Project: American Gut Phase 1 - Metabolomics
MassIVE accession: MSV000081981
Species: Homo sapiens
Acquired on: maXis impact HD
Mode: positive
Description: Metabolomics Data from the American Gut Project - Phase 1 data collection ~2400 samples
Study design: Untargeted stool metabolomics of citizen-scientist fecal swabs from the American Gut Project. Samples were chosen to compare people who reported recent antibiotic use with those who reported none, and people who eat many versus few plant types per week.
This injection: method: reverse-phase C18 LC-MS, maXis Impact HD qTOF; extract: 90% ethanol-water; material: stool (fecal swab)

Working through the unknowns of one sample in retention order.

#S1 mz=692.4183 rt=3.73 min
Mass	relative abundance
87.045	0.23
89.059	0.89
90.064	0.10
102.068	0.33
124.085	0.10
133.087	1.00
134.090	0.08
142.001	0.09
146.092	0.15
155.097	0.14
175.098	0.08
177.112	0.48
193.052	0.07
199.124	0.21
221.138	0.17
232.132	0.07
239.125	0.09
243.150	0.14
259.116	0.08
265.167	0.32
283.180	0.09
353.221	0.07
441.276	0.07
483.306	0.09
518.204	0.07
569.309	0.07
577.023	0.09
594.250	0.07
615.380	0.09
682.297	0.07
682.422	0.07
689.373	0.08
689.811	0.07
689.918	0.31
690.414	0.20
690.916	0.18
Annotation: Ion formula probably C34H62NO13+. This scan alone may not settle the call. Confidence 0.83.
Fragment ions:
265.167 C15H23NO3+•
259.116 C12H19O6+
232.132 C14H18NO2+
221.138 C10H21O5+
89.059 C4H9O2+

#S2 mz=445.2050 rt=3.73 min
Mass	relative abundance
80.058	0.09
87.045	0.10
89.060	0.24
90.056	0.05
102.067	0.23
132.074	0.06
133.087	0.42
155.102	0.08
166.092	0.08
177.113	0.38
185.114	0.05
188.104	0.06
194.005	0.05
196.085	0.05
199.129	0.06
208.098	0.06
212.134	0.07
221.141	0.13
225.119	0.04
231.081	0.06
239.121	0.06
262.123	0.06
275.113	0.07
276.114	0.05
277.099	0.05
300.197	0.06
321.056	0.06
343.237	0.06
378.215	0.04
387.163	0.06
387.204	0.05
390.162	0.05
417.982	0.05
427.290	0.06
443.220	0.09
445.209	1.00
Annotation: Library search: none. No confident formula. Fragments with one fitting formula: 89.060 C4H9O2+, 87.045 C4H7O2+.

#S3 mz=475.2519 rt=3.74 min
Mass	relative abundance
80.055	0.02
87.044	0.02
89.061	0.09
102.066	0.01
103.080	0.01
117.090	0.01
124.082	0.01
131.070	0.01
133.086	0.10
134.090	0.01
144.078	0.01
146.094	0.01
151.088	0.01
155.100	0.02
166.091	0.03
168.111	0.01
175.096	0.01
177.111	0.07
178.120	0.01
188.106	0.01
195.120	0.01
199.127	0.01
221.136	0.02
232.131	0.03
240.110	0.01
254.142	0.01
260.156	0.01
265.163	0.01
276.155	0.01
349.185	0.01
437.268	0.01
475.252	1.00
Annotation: Ion formula probably C21H40NaO10+. This ion alone may not settle the call. Confidence 0.72.
Fragment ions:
475.252 C21H40NaO10+ (precursor)
265.163 C12H25O6+
175.096 C8H15O4+
131.070 C6H11O3+
117.090 C6H13O2+
87.044 C4H7O2+

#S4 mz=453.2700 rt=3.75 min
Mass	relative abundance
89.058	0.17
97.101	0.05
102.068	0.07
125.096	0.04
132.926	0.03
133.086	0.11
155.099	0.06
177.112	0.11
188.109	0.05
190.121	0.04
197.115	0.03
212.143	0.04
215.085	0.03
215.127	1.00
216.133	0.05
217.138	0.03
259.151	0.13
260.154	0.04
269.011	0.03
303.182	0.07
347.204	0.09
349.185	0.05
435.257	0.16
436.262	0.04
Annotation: Ion C21H41O10+, likely [M+H]+ of C21H40O10; structure open. Confidence 0.82.
Chance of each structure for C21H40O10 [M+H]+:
O=C(O)CCCCCCCC(=O)OCCOCCOCCOCCOCCOCCO (in silico), p=20%
something else, p=80%
Fragment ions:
435.257 C21H39O9+ (H2O lost)
349.185 C16H29O8+ (C5H12O2 lost)
347.204 C17H31O7+ (C4H10O3 lost)
215.127 C11H19O4+
125.096 C8H13O+
97.101 C7H13+

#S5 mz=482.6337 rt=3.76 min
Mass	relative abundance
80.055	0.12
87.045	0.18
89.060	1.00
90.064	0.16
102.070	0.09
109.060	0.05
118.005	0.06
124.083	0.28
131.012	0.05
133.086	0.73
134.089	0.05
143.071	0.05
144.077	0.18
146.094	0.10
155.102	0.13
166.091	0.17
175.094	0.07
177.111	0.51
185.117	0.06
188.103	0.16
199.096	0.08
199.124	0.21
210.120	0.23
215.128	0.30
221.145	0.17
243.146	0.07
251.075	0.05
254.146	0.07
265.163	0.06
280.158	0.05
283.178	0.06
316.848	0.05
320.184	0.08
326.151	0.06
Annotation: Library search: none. No confident formula. Fragments with one fitting formula: 89.060 C4H9O2+, 87.045 C4H7O2+.

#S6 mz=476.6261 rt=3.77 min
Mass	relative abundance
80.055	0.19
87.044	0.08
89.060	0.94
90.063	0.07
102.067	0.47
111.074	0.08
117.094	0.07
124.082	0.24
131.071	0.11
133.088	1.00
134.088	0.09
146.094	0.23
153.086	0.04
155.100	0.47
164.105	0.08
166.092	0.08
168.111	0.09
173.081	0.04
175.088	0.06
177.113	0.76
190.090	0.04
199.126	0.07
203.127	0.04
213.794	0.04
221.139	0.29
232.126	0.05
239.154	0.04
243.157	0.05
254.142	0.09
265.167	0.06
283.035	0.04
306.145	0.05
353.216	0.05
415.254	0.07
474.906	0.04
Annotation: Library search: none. No confident formula. Fragments with one fitting formula: 131.071 C6H11O3+, 89.060 C4H9O2+, 87.044 C4H7O2+.

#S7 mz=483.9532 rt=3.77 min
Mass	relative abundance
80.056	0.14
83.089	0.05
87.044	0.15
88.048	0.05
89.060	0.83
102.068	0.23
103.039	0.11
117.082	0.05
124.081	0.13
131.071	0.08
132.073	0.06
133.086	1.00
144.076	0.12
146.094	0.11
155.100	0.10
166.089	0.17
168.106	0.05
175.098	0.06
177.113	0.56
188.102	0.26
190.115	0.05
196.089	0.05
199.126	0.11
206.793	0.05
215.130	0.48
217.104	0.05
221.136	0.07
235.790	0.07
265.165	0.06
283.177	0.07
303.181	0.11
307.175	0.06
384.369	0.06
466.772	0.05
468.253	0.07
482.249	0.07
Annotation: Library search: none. No confident formula. Fragments with one fitting formula: 144.076 C5H10N3O2+, 131.071 C6H11O3+, 103.039 C4H7O3+, 89.060 C4H9O2+, 87.044 C4H7O2+.

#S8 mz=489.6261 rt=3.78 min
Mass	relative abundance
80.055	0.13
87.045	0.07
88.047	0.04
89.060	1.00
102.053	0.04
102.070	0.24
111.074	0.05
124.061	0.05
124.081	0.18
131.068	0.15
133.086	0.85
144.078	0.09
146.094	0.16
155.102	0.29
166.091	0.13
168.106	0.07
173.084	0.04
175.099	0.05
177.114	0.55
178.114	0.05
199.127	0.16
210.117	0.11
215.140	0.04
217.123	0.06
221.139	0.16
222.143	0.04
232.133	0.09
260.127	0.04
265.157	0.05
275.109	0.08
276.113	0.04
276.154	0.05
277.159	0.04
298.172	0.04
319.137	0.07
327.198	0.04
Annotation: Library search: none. No confident formula. Fragments with one fitting formula: 89.060 C4H9O2+.

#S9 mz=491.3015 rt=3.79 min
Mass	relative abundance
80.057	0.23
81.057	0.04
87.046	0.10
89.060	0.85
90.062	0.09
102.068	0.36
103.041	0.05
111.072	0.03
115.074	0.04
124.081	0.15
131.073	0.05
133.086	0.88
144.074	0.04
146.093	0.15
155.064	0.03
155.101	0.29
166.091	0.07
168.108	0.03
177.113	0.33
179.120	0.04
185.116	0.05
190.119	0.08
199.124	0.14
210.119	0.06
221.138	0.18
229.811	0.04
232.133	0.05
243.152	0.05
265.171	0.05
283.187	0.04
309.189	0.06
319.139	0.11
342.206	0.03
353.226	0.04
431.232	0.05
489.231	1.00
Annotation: Ion formula probably C28H43O7+. This ion alone may not settle the call. Confidence 0.62.
Fragment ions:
309.189 C14H29O7+ (C14H14 lost)
185.116 C10H17O3+

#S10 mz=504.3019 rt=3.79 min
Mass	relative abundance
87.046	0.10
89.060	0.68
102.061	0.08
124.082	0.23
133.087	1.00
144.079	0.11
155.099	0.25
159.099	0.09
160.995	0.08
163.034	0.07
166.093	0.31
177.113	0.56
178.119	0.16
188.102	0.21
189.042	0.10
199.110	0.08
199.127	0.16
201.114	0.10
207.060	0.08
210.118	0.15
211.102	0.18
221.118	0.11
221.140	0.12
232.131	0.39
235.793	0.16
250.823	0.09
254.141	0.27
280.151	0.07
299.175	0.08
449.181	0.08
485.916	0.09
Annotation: Ion formula probably C21H46NO12+. This scan alone may not settle the call.

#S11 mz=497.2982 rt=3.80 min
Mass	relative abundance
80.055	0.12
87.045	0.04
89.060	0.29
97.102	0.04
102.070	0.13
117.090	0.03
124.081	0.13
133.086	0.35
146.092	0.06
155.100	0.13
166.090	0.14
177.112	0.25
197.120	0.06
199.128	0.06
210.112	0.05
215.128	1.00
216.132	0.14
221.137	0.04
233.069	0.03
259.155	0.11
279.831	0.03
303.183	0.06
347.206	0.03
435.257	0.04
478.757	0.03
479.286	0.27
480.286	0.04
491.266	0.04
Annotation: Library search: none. No confident formula. Neutral losses: H2O to 479.286. Fragments with one fitting formula: 146.092 C5H12N3O2+, 89.060 C4H9O2+.

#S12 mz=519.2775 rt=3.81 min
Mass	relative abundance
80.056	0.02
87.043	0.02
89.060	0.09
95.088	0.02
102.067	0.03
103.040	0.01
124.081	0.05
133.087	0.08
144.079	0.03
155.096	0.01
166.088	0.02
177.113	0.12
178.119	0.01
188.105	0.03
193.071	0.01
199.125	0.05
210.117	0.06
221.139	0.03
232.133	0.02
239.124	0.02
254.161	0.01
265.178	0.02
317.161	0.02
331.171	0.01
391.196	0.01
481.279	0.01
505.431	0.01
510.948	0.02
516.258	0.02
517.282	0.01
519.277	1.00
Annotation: Ion formula probably C25H43O11+. This scan alone may not settle the call.

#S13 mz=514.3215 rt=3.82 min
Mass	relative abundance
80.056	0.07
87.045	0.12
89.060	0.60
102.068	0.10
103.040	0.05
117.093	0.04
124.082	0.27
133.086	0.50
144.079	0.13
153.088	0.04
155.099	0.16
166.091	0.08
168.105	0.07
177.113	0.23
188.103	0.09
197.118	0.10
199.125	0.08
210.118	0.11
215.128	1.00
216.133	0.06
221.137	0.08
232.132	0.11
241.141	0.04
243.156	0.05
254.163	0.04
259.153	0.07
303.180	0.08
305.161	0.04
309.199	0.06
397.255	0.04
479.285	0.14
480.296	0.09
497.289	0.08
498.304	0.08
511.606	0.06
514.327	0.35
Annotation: Ion C23H48NO11+, likely [M+NH4]+ of C23H44O11; structure open. Confidence 0.90.
Chance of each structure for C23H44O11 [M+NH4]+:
O=C(O)CCCCCCCC(=O)OCCOCCOCCOCCOCCOCCOCCO (in silico), p=18%
something else, p=82%
Fragment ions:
514.327 C23H48NO11+ (precursor)
479.285 C23H43O10+ (H2O + NH3 lost)
397.255 C22H37O6+ (CH11NO5 lost)
259.153 C13H23O5+
232.132 C14H18NO2+
221.137 C10H21O5+
215.128 C11H19O4+
89.060 C4H9O2+

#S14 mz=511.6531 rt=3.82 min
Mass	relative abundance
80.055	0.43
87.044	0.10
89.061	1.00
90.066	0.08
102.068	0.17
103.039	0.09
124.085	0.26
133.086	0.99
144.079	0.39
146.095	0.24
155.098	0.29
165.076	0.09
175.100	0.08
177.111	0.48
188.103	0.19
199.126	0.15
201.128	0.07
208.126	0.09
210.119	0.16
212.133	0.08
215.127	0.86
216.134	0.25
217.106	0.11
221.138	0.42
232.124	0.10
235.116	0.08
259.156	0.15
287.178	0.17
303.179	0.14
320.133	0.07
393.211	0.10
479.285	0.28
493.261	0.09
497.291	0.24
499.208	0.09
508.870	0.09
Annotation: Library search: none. No confident formula. Fragments with one fitting formula: 103.039 C4H7O3+, 87.044 C4H7O2+.

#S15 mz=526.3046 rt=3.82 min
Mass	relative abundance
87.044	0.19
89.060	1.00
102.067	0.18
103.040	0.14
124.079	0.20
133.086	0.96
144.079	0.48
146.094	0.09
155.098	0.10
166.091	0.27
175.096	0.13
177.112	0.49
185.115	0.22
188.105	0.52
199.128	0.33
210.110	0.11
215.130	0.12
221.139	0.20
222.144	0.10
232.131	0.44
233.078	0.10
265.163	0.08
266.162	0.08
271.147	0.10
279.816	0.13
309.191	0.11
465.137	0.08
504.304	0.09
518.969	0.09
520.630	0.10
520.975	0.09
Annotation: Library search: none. No confident formula. Fragments with one fitting formula: 89.060 C4H9O2+, 87.044 C4H7O2+.

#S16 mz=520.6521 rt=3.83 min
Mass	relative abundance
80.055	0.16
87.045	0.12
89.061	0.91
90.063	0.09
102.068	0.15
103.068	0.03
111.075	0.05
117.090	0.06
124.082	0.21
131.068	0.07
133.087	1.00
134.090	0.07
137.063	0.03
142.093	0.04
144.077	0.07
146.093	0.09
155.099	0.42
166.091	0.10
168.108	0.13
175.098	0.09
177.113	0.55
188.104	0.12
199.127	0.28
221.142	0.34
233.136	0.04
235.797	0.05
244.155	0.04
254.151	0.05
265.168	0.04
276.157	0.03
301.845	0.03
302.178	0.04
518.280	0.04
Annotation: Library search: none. No confident formula. Fragments with one fitting formula: 89.061 C4H9O2+, 87.045 C4H7O2+.
